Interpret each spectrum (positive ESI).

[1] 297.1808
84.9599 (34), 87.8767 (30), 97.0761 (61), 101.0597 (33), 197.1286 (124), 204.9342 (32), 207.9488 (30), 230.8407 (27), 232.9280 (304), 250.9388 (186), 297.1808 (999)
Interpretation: Likely inorganic or metal-containing ion. Estimated probability 0.80. RT 2.1 min.

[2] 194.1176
58.0656 (195, C3H8N+), 71.9522 (34), 107.0494 (29, C7H7O+ loss of C4H9NO), 111.9685 (41), 129.9792 (13), 135.0442 (628, C8H7O2+ loss of C3H9N), 136.0476 (29), 138.0658 (13), 194.1177 (999, precursor)
Interpretation: Tentatively (4-carboxyphenyl)methyl-trimethylazanium, C[N+](C)(C)Cc1ccc(C(=O)O)cc1 or a related isomer (C11H16NO2, [M]+). Estimated probability 0.52. RT 2.1 min.
Ranked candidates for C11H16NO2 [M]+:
- (4-carboxyphenyl)methyl-trimethylazanium, C[N+](C)(C)Cc1ccc(C(=O)O)cc1, p=0.24
- (3-carboxyphenyl)methyl-trimethylazanium, C[N+](C)(C)Cc1cccc(C(=O)O)c1, p=0.06
- other, p=0.70

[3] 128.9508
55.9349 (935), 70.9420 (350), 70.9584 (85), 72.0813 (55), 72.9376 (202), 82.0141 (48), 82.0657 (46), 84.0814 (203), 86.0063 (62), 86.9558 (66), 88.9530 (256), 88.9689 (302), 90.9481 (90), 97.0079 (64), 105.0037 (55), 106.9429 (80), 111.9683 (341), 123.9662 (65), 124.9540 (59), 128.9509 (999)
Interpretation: Likely inorganic or metal-containing ion. Estimated probability 0.80. RT 2.0 min.

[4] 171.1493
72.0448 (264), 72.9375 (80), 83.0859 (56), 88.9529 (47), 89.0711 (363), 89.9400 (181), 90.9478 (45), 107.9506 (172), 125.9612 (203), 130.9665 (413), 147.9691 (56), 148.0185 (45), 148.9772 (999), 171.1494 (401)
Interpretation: Ion formula probably C9H19N2O+. Some main peaks are unassigned, so the spectrum may be mixed. RT 1.7 min.

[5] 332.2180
72.0811 (137, C4H10N+), 74.0604 (74, C3H8NO+), 86.0967 (71, C5H12N+), 87.9082 (30), 101.0710 (156, C4H9N2O+), 112.1125 (32), 128.1075 (41, C7H14NO+), 173.1287 (999, C8H17N2O2+), 187.1458 (36), 192.0533 (31), 201.1238 (299, C9H17N2O3+)
Interpretation: Ion C15H30N3O5+, likely [M+H]+ of C15H29N3O5; structure open. Estimated probability 1.00. RT 2.1 min.
Ranked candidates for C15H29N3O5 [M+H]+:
- Thr-Val-Leu, CC(C)CC(NC(=O)C(NC(=O)C(N)C(C)O)C(C)C)C(=O)O, p=0.21
- Thr-Val-Ile, CCC(C)C(NC(=O)C(NC(=O)C(N)C(C)O)C(C)C)C(=O)O, p=0.09
- other, p=0.70

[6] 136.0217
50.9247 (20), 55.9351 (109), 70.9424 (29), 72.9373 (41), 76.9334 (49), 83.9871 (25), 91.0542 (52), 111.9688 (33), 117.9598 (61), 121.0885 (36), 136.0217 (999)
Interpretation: Likely inorganic or metal-containing ion. Estimated probability 0.80. RT 1.8 min.

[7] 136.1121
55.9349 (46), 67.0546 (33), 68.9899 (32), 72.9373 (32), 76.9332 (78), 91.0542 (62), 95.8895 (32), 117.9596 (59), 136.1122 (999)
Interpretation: Ion formula C9H14N+; adduct and structure open. RT 1.8 min.

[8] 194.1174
58.0656 (196, C3H8N+), 71.9523 (12), 107.0491 (12), 111.9684 (14), 135.0441 (567, C8H7O2+ loss of C3H9N), 136.0472 (17), 194.1176 (999, precursor)
Interpretation: Tentatively (4-carboxyphenyl)methyl-trimethylazanium, C[N+](C)(C)Cc1ccc(C(=O)O)cc1 or a related isomer (C11H16NO2, [M]+). Estimated probability 0.52. RT 1.6 min.
Ranked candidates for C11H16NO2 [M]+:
- (4-carboxyphenyl)methyl-trimethylazanium, C[N+](C)(C)Cc1ccc(C(=O)O)cc1, p=0.48
- (3-carboxyphenyl)methyl-trimethylazanium, C[N+](C)(C)Cc1cccc(C(=O)O)c1, p=0.06
- other, p=0.46

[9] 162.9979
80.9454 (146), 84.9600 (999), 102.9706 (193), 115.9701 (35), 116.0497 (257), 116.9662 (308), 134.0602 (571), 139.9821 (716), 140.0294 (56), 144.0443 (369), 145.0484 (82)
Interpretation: Likely inorganic or metal-containing ion. Estimated probability 0.80. RT 1.7 min.

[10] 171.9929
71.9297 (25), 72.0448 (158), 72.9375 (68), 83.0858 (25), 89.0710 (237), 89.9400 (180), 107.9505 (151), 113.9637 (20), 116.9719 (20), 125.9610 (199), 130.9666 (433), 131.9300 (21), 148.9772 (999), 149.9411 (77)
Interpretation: Likely inorganic or metal-containing ion. Estimated probability 0.80. RT 1.8 min.

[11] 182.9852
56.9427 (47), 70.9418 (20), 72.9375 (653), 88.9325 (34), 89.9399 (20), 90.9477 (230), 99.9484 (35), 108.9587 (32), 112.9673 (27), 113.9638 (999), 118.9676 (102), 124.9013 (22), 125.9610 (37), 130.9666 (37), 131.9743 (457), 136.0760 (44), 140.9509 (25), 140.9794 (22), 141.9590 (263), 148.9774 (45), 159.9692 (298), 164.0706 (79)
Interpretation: Likely inorganic or metal-containing ion. Estimated probability 0.80. RT 2.1 min.

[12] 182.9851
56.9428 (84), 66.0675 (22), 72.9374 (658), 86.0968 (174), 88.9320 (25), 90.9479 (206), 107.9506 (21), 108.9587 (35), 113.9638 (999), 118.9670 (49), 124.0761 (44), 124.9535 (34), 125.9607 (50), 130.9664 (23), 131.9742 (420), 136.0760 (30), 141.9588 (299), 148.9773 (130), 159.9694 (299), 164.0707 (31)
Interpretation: Likely inorganic or metal-containing ion. Estimated probability 0.80. RT 1.6 min.

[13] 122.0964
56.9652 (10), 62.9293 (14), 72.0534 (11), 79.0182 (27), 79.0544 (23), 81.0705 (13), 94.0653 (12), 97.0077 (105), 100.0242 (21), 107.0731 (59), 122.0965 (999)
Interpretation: Ion C8H12N+, likely [M+H]+ of C8H11N; structure open. RT 1.6 min.

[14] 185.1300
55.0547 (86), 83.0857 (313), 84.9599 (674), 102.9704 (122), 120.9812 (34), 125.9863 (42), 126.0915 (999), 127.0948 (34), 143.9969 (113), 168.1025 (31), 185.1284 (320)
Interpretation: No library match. No formula scored well. Small ions: 126.0915 C7H12NO+, 83.0857 C6H11+, 55.0547 C4H7+. RT 1.7 min.

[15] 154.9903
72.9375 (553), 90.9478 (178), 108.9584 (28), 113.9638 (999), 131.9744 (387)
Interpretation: Likely inorganic or metal-containing ion. Estimated probability 0.80. RT 1.6 min.

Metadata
Species: Rattus norvegicus
Instrument: Q Exactive
Preparation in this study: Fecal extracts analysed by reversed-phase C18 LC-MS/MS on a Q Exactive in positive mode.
Material: feces
Setting: chronic disruption of rhythms
Treatment: prebiotic diet
Study: ONR Primary - Rat - fecal
Repository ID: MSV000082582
